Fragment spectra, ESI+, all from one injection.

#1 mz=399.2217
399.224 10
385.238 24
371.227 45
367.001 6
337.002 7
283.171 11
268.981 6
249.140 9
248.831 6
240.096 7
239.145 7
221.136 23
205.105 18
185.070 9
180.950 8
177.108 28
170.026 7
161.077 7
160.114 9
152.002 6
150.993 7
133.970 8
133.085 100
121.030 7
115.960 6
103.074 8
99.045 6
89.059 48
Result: C17H35O10+; most likely C17H34O10 as [M+H]+. No structure assigned. Likely class: Carboxylic acids and derivatives. Eluted at 3.0 min.
Candidates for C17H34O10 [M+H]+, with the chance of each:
- O=C(O)CCOCCOCCOCCOCCOCCOCCOCCO (38%)
- COC(=O)COCCOCCOCCOCCOCCOCCOCCO (7%)
- none of these (55%)
Fragment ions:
- 89.059 C4H9O2+
- 99.045 C5H7O2+
- 371.227 C16H35O9+
- 399.224 C17H35O10+ precursor

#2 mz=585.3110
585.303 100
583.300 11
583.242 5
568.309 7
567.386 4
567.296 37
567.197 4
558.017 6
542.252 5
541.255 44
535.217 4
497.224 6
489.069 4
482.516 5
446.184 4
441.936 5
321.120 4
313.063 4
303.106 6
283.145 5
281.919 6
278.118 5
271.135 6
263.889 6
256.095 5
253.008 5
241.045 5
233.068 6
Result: Unknown. Eluted at 3.0 min.

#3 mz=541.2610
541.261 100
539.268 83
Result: Ion formula probably C22H46KO12+. This scan alone may not settle the call. Eluted at 3.0 min.

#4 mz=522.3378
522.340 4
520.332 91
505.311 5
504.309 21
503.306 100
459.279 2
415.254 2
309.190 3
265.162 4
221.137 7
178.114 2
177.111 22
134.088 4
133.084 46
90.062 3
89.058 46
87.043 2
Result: Ion formula probably C22H50NO12+. What was isolated is the M+2 isotope of that ion. Eluted at 3.0 min.

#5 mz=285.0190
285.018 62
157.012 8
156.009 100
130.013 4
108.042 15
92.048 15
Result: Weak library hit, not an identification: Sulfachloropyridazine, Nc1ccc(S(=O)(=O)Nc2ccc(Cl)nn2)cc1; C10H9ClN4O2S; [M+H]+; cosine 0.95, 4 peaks. Eluted at 3.0 min.

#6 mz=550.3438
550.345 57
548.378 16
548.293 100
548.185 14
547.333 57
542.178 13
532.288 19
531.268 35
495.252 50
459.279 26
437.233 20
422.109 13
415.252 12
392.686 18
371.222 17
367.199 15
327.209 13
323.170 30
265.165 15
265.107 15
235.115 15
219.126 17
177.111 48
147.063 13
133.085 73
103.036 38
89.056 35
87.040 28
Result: The ion is C23H52NO13+. This scan alone may not settle the call. Much of the strong signal is not assigned to this ion. Eluted at 3.0 min.

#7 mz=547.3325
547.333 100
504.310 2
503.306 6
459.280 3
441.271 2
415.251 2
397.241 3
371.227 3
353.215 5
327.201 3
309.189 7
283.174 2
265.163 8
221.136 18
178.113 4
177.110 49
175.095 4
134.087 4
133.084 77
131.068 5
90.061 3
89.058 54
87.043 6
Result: Ion formula probably C24H51O13+. This scan alone may not settle the call. Eluted at 3.1 min.

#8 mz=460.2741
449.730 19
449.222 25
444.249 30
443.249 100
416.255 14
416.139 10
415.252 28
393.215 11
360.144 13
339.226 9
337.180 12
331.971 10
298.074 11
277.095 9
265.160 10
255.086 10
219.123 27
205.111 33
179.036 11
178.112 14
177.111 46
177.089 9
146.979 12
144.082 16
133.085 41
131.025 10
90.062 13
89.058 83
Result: Ion formula probably C19H42NO11+. This scan alone may not settle the call. Eluted at 3.1 min.

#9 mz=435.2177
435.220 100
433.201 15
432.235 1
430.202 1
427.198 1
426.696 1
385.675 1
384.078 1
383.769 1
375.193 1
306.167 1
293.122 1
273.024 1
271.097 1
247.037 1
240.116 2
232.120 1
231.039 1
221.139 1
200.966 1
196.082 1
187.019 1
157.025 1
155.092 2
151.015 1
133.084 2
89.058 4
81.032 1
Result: Low-mass fragments fit 155.092 C6H11N4O+. Eluted at 3.1 min.

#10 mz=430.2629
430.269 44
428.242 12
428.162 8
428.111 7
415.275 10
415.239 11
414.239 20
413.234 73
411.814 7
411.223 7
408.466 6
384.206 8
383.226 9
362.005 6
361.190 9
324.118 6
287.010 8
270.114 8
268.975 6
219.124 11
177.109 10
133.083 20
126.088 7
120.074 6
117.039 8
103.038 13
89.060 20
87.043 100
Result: Neutral losses: NH3 to 413.234. Low-mass fragments fit 103.038 C4H7O3+, 89.060 C4H9O2+. Possible markers: 89.060 (polyethylene glycol unit). Eluted at 3.1 min.

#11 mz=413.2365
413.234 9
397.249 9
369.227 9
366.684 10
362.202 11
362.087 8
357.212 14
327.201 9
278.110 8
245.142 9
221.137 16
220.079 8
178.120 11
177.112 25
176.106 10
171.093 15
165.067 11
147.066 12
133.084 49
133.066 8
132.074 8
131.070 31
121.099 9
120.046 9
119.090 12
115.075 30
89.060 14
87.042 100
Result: Ion formula probably C18H37O10+. Much of the strong signal is not assigned to this ion. Eluted at 3.1 min.

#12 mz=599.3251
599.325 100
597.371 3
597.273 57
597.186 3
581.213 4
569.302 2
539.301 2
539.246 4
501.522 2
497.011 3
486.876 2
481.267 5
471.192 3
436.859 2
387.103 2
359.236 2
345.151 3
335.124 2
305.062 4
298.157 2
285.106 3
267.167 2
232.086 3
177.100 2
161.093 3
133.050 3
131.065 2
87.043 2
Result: Ion formula probably C25H52NaO14+. This ion alone may not settle the call. Eluted at 3.1 min.

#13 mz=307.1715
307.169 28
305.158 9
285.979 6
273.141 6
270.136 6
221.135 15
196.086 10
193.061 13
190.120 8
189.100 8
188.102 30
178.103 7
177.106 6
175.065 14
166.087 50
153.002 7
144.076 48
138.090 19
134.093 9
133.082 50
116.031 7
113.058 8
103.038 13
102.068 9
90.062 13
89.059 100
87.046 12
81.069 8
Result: Low-mass fragments fit 103.038 C4H7O3+, 89.059 C4H9O2+. Possible markers: 89.059 (polyethylene glycol unit). Eluted at 3.1 min.

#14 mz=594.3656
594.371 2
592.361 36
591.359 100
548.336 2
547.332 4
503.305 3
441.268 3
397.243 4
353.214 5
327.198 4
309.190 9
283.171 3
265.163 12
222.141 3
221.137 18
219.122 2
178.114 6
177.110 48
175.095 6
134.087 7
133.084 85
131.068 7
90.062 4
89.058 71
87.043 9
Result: Ion formula probably C25H56NO14+. This scan alone may not settle the call. Much of the strong signal is not assigned to this ion. Eluted at 3.1 min.

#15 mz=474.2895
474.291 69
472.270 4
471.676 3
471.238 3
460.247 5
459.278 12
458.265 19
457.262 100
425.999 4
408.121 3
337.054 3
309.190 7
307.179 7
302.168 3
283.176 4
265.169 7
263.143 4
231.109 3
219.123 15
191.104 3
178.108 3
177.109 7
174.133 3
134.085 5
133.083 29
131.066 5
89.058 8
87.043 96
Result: Ion formula probably C20H44NO11+. This scan alone may not settle the call. Eluted at 3.2 min.

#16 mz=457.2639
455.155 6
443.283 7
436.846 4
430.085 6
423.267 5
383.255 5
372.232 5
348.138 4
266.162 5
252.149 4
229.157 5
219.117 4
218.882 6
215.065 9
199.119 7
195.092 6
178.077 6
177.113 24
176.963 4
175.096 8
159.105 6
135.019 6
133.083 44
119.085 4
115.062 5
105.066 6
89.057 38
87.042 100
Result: Ion formula probably C20H41O11+. This scan alone may not settle the call. Much of the strong signal is not assigned to this ion. Eluted at 3.2 min.

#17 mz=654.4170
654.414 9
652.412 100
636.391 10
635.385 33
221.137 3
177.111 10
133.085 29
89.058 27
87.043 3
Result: Likely HO-PEG14-OH, OCCOCCOCCOCCOCCOCCOCCOCCOCCOCCOCCOCCOCCOCCO (C28H58O15, [M+NH4]+). What was isolated is the M+2 isotope of that ion. Eluted at 3.2 min.

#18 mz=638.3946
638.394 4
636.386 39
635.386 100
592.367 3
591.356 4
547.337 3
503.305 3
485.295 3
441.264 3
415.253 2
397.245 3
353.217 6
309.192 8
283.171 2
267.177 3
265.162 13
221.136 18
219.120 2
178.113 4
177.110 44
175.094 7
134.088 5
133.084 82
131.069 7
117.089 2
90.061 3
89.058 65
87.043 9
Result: Ion formula probably C27H60NO15+. This scan alone may not settle the call. Much of the strong signal is not assigned to this ion. Eluted at 3.2 min.

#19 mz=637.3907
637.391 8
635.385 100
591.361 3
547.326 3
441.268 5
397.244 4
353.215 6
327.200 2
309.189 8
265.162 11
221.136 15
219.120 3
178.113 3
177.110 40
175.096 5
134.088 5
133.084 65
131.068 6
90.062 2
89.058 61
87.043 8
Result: Ion formula probably C28H59O15+. What was isolated is the M+2 isotope of that ion. Eluted at 3.2 min.

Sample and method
Source: Homo sapiens
Mass spectrometer: maXis
Preparation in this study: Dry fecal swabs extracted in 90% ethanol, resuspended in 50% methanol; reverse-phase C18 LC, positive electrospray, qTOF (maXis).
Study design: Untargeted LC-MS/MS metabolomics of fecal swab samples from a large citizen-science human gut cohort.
Material: feces
Clinical group: healthy
Extract: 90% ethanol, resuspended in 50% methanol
Title: AmericanGut3K dataset
